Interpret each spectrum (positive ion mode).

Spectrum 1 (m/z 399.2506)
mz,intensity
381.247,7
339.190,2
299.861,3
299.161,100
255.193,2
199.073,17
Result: [M+H]+ of C18H39O7P; a weak lead is Tri(butoxyethyl)phosphate, CCCCOCCOP(=O)(OCCOCCCC)OCCOCCCC or something close to it. Confidence 0.56. It comes off at 30.1 min.
Assigned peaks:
199.073 C6H16O5P+
299.161 C12H28O6P+
Ranked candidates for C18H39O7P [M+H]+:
Tri(butoxyethyl)phosphate, CCCCOCCOP(=O)(OCCOCCCC)OCCOCCCC: 0.48
tris[1-(2-methylpropoxy)ethyl] phosphate, CC(C)COC(C)OP(=O)(OC(C)OCC(C)C)OC(C)OCC(C)C: 0.04
none of these: 0.48

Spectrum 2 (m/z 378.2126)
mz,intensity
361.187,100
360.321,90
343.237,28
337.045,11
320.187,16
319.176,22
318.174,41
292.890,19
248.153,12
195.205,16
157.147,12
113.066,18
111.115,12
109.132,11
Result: Ion formula probably C17H32NO8+. This scan alone may not settle the call. It comes off at 31.7 min.

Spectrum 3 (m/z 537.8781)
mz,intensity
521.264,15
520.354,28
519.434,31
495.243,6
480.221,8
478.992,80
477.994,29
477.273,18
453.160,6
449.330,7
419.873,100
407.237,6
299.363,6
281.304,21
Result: Reads as inorganic or metal-containing ion. This scan alone may not settle the call. Confidence 0.78. It comes off at 30.6 min.

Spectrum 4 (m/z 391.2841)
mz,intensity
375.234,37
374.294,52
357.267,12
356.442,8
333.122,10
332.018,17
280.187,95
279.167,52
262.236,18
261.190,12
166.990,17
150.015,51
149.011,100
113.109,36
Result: Ion formula probably C24H39O4+. This scan alone may not settle the call. Some main peaks are unassigned, so the spectrum may be mixed. It comes off at 31.7 min.

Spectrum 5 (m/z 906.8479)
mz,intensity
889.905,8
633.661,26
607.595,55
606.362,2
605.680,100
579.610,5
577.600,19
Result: Ion formula probably C57H112NO6+. This scan alone may not settle the call. It comes off at 29.5 min.

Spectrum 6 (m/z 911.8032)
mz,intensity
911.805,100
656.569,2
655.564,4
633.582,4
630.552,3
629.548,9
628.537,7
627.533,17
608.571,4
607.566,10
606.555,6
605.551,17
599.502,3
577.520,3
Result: C57H108NaO6+; most likely C57H108O6 as [M+Na]+. No structure assigned. Confidence 0.87. It comes off at 29.5 min.
Assigned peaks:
577.520 C37H69O4+
599.502 C37H68NaO4+
605.551 C39H73O4+
627.533 C39H72NaO4+
655.564 C41H76NaO4+
911.805 C57H108NaO6+ (precursor)

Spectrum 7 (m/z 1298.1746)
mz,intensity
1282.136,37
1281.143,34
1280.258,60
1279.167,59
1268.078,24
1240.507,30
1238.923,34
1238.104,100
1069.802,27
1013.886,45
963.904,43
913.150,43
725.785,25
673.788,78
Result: Ion formula probably C90H153O4+. This ion alone may not settle the call. It comes off at 29.6 min.

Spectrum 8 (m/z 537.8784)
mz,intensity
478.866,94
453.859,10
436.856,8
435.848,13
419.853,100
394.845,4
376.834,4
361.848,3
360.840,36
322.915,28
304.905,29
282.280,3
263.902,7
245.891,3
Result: Reads as inorganic or metal-containing ion. Confidence 0.80. It comes off at 30.2 min.

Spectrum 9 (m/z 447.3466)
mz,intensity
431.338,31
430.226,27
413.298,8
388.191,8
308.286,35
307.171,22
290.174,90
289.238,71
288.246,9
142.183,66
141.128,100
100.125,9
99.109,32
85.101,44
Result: Composition C28H47O4+; not identified further. Some main peaks are unassigned, so the spectrum may be mixed. It comes off at 31.3 min.

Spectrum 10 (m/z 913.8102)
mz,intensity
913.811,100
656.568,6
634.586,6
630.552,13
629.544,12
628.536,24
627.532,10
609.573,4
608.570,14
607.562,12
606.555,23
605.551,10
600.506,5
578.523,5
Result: Ion formula probably C57H108NaO6+. What was isolated is the M+2 isotope of that ion. It comes off at 29.6 min.

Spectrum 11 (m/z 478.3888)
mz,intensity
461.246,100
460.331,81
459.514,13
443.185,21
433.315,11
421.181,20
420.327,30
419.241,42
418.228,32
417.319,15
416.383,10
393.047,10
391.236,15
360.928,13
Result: Ion formula probably C29H52NO4+. This scan alone may not settle the call. It comes off at 31.7 min.

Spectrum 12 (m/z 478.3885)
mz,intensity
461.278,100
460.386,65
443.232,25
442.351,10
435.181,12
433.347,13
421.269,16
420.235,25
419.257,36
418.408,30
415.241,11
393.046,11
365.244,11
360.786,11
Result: Ion formula probably C29H52NO4+. It comes off at 30.3 min.

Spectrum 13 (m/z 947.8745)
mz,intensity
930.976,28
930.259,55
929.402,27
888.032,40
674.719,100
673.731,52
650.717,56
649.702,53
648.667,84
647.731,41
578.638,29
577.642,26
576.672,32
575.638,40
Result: Ion formula probably C59H115N2O6+. This ion alone may not settle the call. Confidence 0.64. It comes off at 29.6 min.
Assigned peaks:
577.642 C39H81N2+
648.667 C43H86NO2+
650.717 C44H92NO+
673.731 C46H93N2+
674.719 C46H92NO+

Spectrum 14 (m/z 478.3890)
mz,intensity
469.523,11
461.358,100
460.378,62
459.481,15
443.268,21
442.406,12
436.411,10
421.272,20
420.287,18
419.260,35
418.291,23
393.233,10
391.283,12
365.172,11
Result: Ion formula probably C29H52NO4+. It comes off at 30.9 min.

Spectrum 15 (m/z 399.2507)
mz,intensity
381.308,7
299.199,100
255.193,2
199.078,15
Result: [M+H]+ of C18H39O7P, probably Tri(butoxyethyl)phosphate, CCCCOCCOP(=O)(OCCOCCCC)OCCOCCCC. This scan alone may not settle the call. Confidence 0.85. It comes off at 31.0 min.
Assigned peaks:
299.199 C13H32O5P+
Ranked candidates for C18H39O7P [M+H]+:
Tri(butoxyethyl)phosphate, CCCCOCCOP(=O)(OCCOCCCC)OCCOCCCC: 0.85
none of these: 0.15

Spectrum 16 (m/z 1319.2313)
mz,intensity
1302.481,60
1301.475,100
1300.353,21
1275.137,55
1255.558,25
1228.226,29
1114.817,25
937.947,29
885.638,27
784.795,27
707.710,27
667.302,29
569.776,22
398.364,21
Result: Ion formula probably C90H160NO4+. This ion alone may not settle the call. It comes off at 29.5 min.

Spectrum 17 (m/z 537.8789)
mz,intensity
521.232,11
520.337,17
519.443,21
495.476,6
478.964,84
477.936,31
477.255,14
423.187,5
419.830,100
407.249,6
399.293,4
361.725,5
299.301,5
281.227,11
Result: Reads as inorganic or metal-containing ion. This scan alone may not settle the call. Confidence 0.78. It comes off at 29.8 min.

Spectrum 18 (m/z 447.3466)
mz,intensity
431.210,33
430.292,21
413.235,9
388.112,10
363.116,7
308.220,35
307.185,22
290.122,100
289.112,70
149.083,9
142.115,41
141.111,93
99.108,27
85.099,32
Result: Ion formula probably C28H47O4+. Some main peaks are unassigned, so the spectrum may be mixed. It comes off at 31.9 min.

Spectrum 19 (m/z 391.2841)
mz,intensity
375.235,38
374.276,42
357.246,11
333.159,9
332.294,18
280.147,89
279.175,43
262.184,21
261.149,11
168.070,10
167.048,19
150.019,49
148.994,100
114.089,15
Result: Ion formula probably C24H39O4+. Some main peaks are unassigned, so the spectrum may be mixed. It comes off at 30.6 min.

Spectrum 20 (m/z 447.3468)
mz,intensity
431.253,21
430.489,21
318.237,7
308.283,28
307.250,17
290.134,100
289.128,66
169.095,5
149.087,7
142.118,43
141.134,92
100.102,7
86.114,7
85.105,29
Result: Ion formula probably C28H47O4+. This scan alone may not settle the call. Some main peaks are unassigned, so the spectrum may be mixed. It comes off at 29.8 min.

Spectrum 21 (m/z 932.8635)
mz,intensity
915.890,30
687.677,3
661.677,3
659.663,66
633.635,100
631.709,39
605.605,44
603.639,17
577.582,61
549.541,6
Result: Ion formula probably C59H114NO6+. It comes off at 29.5 min.

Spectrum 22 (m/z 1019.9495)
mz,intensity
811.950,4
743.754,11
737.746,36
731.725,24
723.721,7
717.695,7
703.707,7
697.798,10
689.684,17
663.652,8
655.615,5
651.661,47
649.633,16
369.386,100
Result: Ion formula probably C72H123O2+. This scan alone may not settle the call. Some main peaks are unassigned, so the spectrum may be mixed. It comes off at 29.5 min.

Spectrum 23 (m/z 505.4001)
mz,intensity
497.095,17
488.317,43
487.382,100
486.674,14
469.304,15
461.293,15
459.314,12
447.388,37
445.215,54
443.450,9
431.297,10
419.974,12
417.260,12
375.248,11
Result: Ion formula probably C30H53N2O4+. This scan alone may not settle the call. It comes off at 31.2 min.

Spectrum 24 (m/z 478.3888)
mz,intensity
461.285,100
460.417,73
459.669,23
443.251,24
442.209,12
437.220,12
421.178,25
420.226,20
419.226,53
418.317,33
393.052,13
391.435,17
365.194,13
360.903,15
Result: Ion formula probably C29H52NO4+. This scan alone may not settle the call. It comes off at 31.3 min.

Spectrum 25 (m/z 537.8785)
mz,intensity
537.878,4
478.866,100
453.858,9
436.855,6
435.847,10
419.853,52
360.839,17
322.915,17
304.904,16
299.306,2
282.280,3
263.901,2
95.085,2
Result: Reads as inorganic or metal-containing ion. Confidence 0.80. It comes off at 31.1 min.

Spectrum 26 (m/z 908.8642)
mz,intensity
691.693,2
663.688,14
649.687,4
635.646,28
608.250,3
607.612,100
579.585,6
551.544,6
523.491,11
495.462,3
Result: Composition C57H114NO6+; not identified further. It comes off at 30.5 min.

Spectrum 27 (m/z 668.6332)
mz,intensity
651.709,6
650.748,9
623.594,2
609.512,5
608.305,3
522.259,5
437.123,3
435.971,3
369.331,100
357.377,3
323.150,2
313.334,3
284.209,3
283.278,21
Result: Composition C45H82NO2+; not identified further. This scan alone may not settle the call. Some main peaks are unassigned, so the spectrum may be mixed. It comes off at 29.5 min.

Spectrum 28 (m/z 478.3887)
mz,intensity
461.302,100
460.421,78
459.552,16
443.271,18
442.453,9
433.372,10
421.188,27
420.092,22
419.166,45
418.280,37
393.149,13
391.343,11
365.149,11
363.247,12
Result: Ion formula probably C29H52NO4+. This scan alone may not settle the call. It comes off at 32.2 min.

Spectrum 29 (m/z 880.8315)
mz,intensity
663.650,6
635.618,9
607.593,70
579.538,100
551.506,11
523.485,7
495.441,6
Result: Ion formula probably C55H110NO6+. This scan alone may not settle the call. It comes off at 29.6 min.

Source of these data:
Organism or sample type: Homo sapiens
MS platform: LTQ Velos ETD
This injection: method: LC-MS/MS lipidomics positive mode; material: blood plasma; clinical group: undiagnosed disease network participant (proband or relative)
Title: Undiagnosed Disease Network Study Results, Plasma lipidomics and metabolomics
